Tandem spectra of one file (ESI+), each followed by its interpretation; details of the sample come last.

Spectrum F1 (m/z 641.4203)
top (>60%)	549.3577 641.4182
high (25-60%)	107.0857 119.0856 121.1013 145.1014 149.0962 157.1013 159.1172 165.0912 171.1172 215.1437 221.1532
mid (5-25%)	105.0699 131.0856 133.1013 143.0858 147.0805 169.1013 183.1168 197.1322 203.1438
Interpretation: Ion formula C42H57O5+; adduct and structure open. Class: Prenol lipids. Retention time: 9.8 min.
Peaks: 641.4182: C42H57O5+ (precursor) | 549.3577: C35H49O5+ (loss of C7H8) | 221.1532: C14H21O2+ | 215.1437: C15H19O+ | 203.1438: C14H19O+ | 197.1322: C15H17+ | 183.1168: C14H15+ | 171.1172: C13H15+ | 169.1013: C13H13+ | 165.0912: C10H13O2+ | 159.1172: C12H15+ | 157.1013: C12H13+ | 149.0962: C10H13O+ | 147.0805: C10H11O+ | 145.1014: C11H13+ | 143.0858: C11H11+ | 133.1013: C10H13+ | 131.0856: C10H11+ | 121.1013: C9H13+ | 119.0856: C9H11+ | 107.0857: C8H11+ | 105.0699: C8H9+
Candidates for C42H58O6 [M+H-H2O]+, with the chance of each: Fucoxanthin, CC(=O)OC1CC(C)(C)C(=C=CC(C)=CC=CC(C)=CC=CC=C(C)C=CC=C(C)C(=O)CC23OC2(C)CC(O)CC3(C)C)C(C)(O)C1, p=0.23 | none of these, p=0.77

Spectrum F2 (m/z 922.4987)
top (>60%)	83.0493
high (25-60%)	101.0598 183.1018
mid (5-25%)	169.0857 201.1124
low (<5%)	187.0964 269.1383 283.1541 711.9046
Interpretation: Fragments with one fitting formula: 101.0598 C5H9O2+, 83.0493 C5H7O+. Formula: undetermined. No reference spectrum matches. Retention time: 9.8 min.

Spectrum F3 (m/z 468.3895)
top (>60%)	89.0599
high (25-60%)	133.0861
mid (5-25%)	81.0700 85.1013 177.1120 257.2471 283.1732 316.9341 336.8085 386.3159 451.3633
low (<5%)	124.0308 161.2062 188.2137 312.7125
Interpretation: Likely formula C24H50O7 ([M+NH4]+, ion C24H54NO7+). Class: Organooxygen compounds. Retention time: 9.8 min.
Peaks: 451.3633: C24H51O7+ (loss of NH3) | 257.2471: C16H33O2+ | 85.1013: C6H13+ | 81.0700: C6H9+
Candidates for C24H50O7 [M+NH4]+, with the chance of each: Hexaethylene glycol monododecyl ether, CCCCCCCCCCCCOCCOCCOCCOCCOCCOCCO, p=0.38 | CCCCCCCCCCC(C)OCCOCCOCCOCCOCCOCCO (in silico), p=0.05 | none of these, p=0.57

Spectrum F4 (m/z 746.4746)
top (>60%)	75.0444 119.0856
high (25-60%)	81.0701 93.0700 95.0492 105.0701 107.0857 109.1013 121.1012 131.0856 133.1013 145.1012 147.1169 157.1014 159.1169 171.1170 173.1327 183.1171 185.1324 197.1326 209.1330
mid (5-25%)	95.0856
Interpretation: Fragments with one fitting formula: 173.1327 C13H17+, 171.1170 C13H15+, 159.1169 C12H15+, 157.1014 C12H13+, 147.1169 C11H15+, 145.1012 C11H13+, 133.1013 C10H13+, 131.0856 C10H11+, 121.1012 C9H13+, 119.0856 C9H11+, 109.1013 C8H13+, 107.0857 C8H11+, 105.0701 C8H9+, 95.0856 C7H11+, 95.0492 C6H7O+, 93.0700 C7H9+, 81.0701 C6H9+, 75.0444 C3H7O2+. Candidate ion formulas, none certain: C42H69NO8P+, score 0.15. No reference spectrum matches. Retention time: 9.9 min.

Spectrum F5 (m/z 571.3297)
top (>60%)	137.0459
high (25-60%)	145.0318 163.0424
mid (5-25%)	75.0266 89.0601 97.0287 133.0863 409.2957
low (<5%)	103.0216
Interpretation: Fragments with one fitting formula: 137.0459 C5H5N4O+, 133.0863 C6H13O3+, 97.0287 C5H5O2+, 89.0601 C4H9O2+. Formula: undetermined. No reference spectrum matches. Retention time: 10.0 min.

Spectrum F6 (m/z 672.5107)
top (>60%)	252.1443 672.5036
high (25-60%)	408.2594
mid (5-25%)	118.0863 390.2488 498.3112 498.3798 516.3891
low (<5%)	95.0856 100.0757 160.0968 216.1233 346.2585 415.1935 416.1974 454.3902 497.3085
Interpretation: Fragments with one fitting formula: 118.0863 C5H12NO2+, 100.0757 C5H10NO+. Formula: undetermined. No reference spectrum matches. Retention time: 10.0 min.

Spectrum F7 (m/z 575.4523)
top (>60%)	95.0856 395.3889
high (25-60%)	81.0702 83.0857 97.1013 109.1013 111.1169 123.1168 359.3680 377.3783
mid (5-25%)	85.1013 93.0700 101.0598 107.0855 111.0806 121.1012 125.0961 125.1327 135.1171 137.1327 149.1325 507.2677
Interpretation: Mass differences fit C6H12O6 to 395.3889. Candidate ion formulas, none certain: C32H63O8+, score 0.78. The first would be C32H62O8 as [M+H]+. If C32H63O8+: fragments: 395.3889 C26H51O2+, 377.3783 C26H49O+, 149.1325 C11H17+, 137.1327 C10H17+, 135.1171 C10H15+, 125.1327 C9H17+, 125.0961 C8H13O+, 123.1168 C9H15+, 121.1012 C9H13+, 111.1169 C8H15+, 111.0806 C7H11O+, 109.1013 C8H13+, 107.0855 C8H11+, 101.0598 C5H9O2+, 97.1013 C7H13+, 95.0856 C7H11+, 93.0700 C7H9+, 85.1013 C6H13+, 83.0857 C6H11+, 81.0702 C6H9+. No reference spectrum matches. Retention time: 10.1 min.

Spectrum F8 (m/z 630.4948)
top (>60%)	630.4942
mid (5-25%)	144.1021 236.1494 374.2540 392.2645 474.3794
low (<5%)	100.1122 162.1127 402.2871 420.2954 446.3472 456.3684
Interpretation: Ion formula probably C35H68NO8+. Retention time: 10.1 min.
Peaks: 630.4942: C35H68NO8+ (precursor) | 474.3794: C26H52NO6+ (loss of C9H16O2) | 456.3684: C26H50NO5+ (loss of C9H18O3) | 446.3472: C24H48NO6+ (loss of C11H20O2) | 420.2954: C21H42NO7+ | 402.2871: C21H40NO6+ | 392.2645: C19H38NO7+ | 374.2540: C19H36NO6+ | 236.1494: C10H22NO5+ | 162.1127: C7H16NO3+ | 144.1021: C7H14NO2+ | 100.1122: C6H14N+

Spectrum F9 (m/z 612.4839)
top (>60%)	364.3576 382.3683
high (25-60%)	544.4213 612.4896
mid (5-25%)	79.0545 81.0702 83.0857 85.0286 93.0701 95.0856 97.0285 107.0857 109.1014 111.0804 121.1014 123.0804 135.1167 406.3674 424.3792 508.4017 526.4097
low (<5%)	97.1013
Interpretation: Tentatively the lipid HexCer 29:1;O2 (C35H67NO8, [M+H-H2O]+). Retention time: 10.1 min.
Peaks: 612.4896: C35H66NO7+ (precursor) | 544.4213: C30H58NO7+ (loss of C5H8) | 526.4097: C30H56NO6+ (loss of C5H10O) | 508.4017: C30H54NO5+ (loss of C5H12O2) | 424.3792: C26H50NO3+ (loss of C9H16O4) | 406.3674: C26H48NO2+ | 382.3683: C24H48NO2+ | 364.3576: C24H46NO+ | 135.1167: C10H15+ | 123.0804: C8H11O+ | 121.1014: C9H13+ | 111.0804: C7H11O+ | 109.1014: C8H13+ | 107.0857: C8H11+ | 97.1013: C7H13+ | 97.0285: C5H5O2+ | 95.0856: C7H11+ | 93.0701: C7H9+ | 85.0286: C4H5O2+ | 83.0857: C6H11+ | 81.0702: C6H9+ | 79.0545: C6H7+

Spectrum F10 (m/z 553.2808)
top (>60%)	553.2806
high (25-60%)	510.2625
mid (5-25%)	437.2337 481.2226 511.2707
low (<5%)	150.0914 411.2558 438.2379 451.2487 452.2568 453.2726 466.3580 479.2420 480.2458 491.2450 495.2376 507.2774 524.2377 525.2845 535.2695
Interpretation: Ion formula probably C33H37N4O4+. Retention time: 10.1 min.
Peaks: 553.2806: C33H37N4O4+ (precursor) | 535.2695: C33H35N4O3+ (loss of H2O) | 525.2845: C32H37N4O3+ (loss of CO) | 511.2707: C31H35N4O3+ (loss of C2H2O) | 507.2774: C32H35N4O2+ (loss of CH2O2) | 495.2376: C30H31N4O3+ (loss of C3H6O) | 491.2450: C31H31N4O2+ (loss of C2H6O2) | 481.2226: C29H29N4O3+ (loss of C4H8O) | 437.2337: C28H29N4O+ (loss of C5H8O3) | 411.2558: C27H31N4+ (loss of C6H6O4)
Candidates for C33H36N4O4 [M+H]+, with the chance of each: CCC1c2cc3[nH]c4c(c5nc(cc6[nH]c(cc(n2)C1C)c(C(C)=O)c6C)C(C)C5CCC(=O)O)CC(=O)c4c3C, p=0.18 | CCc1c(C)c2[nH]c1=Cc1[nH]c3c(c1C)C(=O)C(C)C3=C1NC(=Cc3[nH]c(c(C=O)c3C)C=2)C(C)C1CCC(=O)O, p=0.10 | none of these, p=0.72

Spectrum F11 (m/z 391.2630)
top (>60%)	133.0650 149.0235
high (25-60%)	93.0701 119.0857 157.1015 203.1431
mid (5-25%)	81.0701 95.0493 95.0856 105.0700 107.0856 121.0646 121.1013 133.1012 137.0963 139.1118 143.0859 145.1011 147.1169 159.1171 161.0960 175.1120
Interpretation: Ion formula probably C27H35O2+. Retention time: 10.2 min.
Peaks: 203.1431: C14H19O+ (loss of C13H16O) | 175.1120: C12H15O+ | 161.0960: C11H13O+ | 159.1171: C12H15+ | 157.1015: C12H13+ | 147.1169: C11H15+ | 145.1011: C11H13+ | 143.0859: C11H11+ | 139.1118: C9H15O+ | 137.0963: C9H13O+ | 133.1012: C10H13+ | 133.0650: C9H9O+ | 121.1013: C9H13+ | 121.0646: C8H9O+ | 119.0857: C9H11+ | 107.0856: C8H11+ | 105.0700: C8H9+ | 95.0856: C7H11+ | 95.0493: C6H7O+ | 93.0701: C7H9+ | 81.0701: C6H9+
Candidates for C27H34O2 [M+H]+, with the chance of each: CC(C=CC=O)=CC=CC=C(C)C=CC=C(C)C=CC1=C(C)C(=O)CCC1(C)C (in silico), p=0.21 | none of these, p=0.79

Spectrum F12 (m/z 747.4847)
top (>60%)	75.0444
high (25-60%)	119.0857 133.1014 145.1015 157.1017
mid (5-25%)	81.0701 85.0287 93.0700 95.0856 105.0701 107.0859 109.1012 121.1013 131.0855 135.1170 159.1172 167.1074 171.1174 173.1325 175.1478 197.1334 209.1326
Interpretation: Ion formula probably C46H67O8+. Retention time: 10.2 min.
Peaks: 209.1326: C16H17+ | 197.1334: C15H17+ | 175.1478: C13H19+ | 173.1325: C13H17+ | 171.1174: C13H15+ | 167.1074: C10H15O2+ | 159.1172: C12H15+ | 157.1017: C12H13+ | 145.1015: C11H13+ | 135.1170: C10H15+ | 133.1014: C10H13+ | 131.0855: C10H11+ | 121.1013: C9H13+ | 119.0857: C9H11+ | 109.1012: C8H13+ | 107.0859: C8H11+ | 105.0701: C8H9+ | 95.0856: C7H11+ | 93.0700: C7H9+ | 85.0287: C4H5O2+ | 81.0701: C6H9+ | 75.0444: C3H7O2+

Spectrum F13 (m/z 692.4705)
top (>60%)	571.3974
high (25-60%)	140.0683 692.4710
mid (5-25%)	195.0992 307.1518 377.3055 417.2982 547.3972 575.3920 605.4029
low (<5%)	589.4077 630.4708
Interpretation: Ion formula probably C37H67NNaO9+. Retention time: 10.2 min.
Peaks: 692.4710: C37H67NNaO9+ (precursor) | 377.3055: C24H41O3+ | 307.1518: C15H24NaO5+ | 195.0992: C9H16NaO3+ | 140.0683: C5H11NNaO2+

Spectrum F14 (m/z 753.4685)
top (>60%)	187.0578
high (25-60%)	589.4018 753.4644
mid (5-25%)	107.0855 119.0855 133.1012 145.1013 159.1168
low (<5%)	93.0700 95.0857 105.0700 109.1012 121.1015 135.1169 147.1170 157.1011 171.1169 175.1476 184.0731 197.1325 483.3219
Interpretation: Likely formula C46H66O7 ([M+Na]+, ion C46H66NaO7+). Class: Prenol lipids. Retention time: 10.2 min.
Peaks: 753.4644: C46H66NaO7+ (precursor) | 589.4018: C40H54NaO2+ (loss of C6H12O5) | 187.0578: C6H12NaO5+ | 175.1476: C13H19+ | 159.1168: C12H15+ | 157.1011: C12H13+ | 145.1013: C11H13+ | 133.1012: C10H13+ | 121.1015: C9H13+ | 119.0855: C9H11+ | 109.1012: C8H13+ | 107.0855: C8H11+ | 105.0700: C8H9+ | 95.0857: C7H11+ | 93.0700: C7H9+

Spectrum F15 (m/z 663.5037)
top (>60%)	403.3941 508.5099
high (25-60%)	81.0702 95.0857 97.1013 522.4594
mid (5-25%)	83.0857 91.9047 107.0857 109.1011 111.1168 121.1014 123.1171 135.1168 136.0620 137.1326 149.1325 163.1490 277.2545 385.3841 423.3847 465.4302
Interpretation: Likely formula C36H70O10 ([M+H]+, ion C36H71O10+). Retention time: 10.3 min.
Peaks: 465.4302: C30H57O3+ (loss of C6H14O7) | 423.3847: C27H51O3+ | 163.1490: C12H19+ | 149.1325: C11H17+ | 137.1326: C10H17+ | 135.1168: C10H15+ | 123.1171: C9H15+ | 121.1014: C9H13+ | 111.1168: C8H15+ | 109.1011: C8H13+ | 107.0857: C8H11+ | 97.1013: C7H13+ | 95.0857: C7H11+ | 83.0857: C6H11+ | 81.0702: C6H9+

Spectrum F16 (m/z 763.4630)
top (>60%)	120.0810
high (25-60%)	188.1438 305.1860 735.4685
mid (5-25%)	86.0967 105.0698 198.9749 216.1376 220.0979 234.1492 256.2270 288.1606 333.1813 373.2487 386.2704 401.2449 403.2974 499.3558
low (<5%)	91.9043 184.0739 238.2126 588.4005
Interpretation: Likely formula C43H62N4O8 ([M+H]+, ion C43H63N4O8+). Class: Peptidomimetics. Retention time: 10.4 min.
Peaks: 735.4685: C42H63N4O7+ (loss of CO) | 588.4005: C33H54N3O6+ (loss of C10H9NO2) | 403.2974: C24H39N2O3+ | 401.2449: C23H33N2O4+ | 386.2704: C24H36NO3+ | 373.2487: C22H33N2O3+ | 333.1813: C18H25N2O4+ | 305.1860: C17H25N2O3+ | 288.1606: C17H22NO3+ | 256.2270: C15H30NO2+ | 234.1492: C14H20NO2+ | 220.0979: C12H14NO3+ | 216.1376: C14H18NO+ | 188.1438: C13H18N+ | 120.0810: C8H10N+ | 105.0698: C8H9+ | 86.0967: C5H12N+

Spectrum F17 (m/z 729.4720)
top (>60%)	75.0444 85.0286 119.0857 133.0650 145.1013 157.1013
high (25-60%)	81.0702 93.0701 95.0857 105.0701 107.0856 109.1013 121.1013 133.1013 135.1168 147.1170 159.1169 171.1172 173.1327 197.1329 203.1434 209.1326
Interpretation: Likely formula C46H64O7 ([M+H]+, ion C46H65O7+). Retention time: 10.4 min.
Peaks: 209.1326: C16H17+ | 203.1434: C14H19O+ | 197.1329: C15H17+ | 173.1327: C13H17+ | 171.1172: C13H15+ | 159.1169: C12H15+ | 157.1013: C12H13+ | 147.1170: C11H15+ | 145.1013: C11H13+ | 135.1168: C10H15+ | 133.1013: C10H13+ | 133.0650: C9H9O+ | 121.1013: C9H13+ | 119.0857: C9H11+ | 109.1013: C8H13+ | 107.0856: C8H11+ | 105.0701: C8H9+ | 95.0857: C7H11+ | 93.0701: C7H9+ | 85.0286: C4H5O2+ | 81.0702: C6H9+ | 75.0444: C3H7O2+

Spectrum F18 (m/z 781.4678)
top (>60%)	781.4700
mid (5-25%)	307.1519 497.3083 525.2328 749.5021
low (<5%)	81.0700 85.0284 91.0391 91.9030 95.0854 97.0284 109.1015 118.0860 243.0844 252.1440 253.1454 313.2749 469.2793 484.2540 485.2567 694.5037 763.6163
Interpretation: Fragments with one fitting formula: 118.0860 C5H12NO2+, 109.1015 C8H13+, 97.0284 C5H5O2+, 95.0854 C7H11+, 91.0391 C3H7O3+, 85.0284 C4H5O2+, 81.0700 C6H9+. Formula: undetermined. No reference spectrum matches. Retention time: 10.4 min.

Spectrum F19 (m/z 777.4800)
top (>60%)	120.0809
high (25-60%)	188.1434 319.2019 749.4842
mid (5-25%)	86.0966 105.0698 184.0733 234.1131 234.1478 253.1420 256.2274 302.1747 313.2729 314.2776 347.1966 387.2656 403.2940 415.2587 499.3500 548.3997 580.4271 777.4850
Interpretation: Likely formula C44H64N4O8 ([M+H]+, ion C44H65N4O8+). Class: Peptidomimetics. Retention time: 10.4 min.
Peaks: 777.4850: C44H65N4O8+ (precursor) | 749.4842: C43H65N4O7+ (loss of CO) | 580.4271: C39H54N3O+ (loss of C5H11NO7) | 548.3997: C38H50N3+ | 499.3500: C25H47N4O6+ | 415.2587: C24H35N2O4+ | 403.2940: C24H39N2O3+ | 387.2656: C23H35N2O3+ | 347.1966: C19H27N2O4+ | 319.2019: C18H27N2O3+ | 302.1747: C18H24NO3+ | 256.2274: C15H30NO2+ | 234.1131: C13H16NO3+ | 188.1434: C13H18N+ | 184.0733: C9H12O4+• | 120.0809: C8H10N+ | 105.0698: C8H9+ | 86.0966: C5H12N+

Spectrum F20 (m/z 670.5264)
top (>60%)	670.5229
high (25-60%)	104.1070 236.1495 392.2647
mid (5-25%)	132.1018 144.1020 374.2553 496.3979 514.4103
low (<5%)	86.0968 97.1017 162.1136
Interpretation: Ion formula probably C38H72NO8+. This scan alone may not settle the call. Retention time: 10.4 min.
Peaks: 670.5229: C38H72NO8+ (precursor) | 514.4103: C29H56NO6+ (loss of C9H16O2) | 496.3979: C29H54NO5+ (loss of C9H18O3) | 392.2647: C19H38NO7+ | 374.2553: C19H36NO6+ | 236.1495: C10H22NO5+ | 162.1136: C7H16NO3+

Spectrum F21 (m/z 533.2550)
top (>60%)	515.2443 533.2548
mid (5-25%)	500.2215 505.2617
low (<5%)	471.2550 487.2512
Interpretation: Likely formula C33H32N4O3 ([M+H]+, ion C33H33N4O3+). Class: Tetrapyrroles and derivatives. Retention time: 10.5 min.
Peaks: 533.2548: C33H33N4O3+ (precursor) | 515.2443: C33H31N4O2+ (loss of H2O) | 505.2617: C32H33N4O2+ (loss of CO) | 500.2215: C32H28N4O2+• | 487.2512: C32H31N4O+ (loss of CH2O2)

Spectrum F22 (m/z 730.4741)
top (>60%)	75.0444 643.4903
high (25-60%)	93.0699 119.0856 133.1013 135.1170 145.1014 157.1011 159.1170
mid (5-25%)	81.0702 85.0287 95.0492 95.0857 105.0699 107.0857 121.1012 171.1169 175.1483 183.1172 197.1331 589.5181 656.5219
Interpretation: Fragments with one fitting formula: 171.1169 C13H15+, 159.1170 C12H15+, 157.1011 C12H13+, 145.1014 C11H13+, 135.1170 C10H15+, 133.1013 C10H13+, 121.1012 C9H13+, 119.0856 C9H11+, 107.0857 C8H11+, 105.0699 C8H9+, 95.0857 C7H11+, 95.0492 C6H7O+, 93.0699 C7H9+, 85.0287 C4H5O2+, 81.0702 C6H9+, 75.0444 C3H7O2+. Formula: undetermined. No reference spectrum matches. Retention time: 10.5 min.

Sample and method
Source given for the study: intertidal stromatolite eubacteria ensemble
MS platform: Q Exactive
Preparation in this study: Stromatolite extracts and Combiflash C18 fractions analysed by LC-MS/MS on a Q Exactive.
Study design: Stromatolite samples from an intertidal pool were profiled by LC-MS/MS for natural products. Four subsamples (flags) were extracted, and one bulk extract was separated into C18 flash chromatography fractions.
Flag: 3
Setting: intertidal pool
Material: stromatolite
Study: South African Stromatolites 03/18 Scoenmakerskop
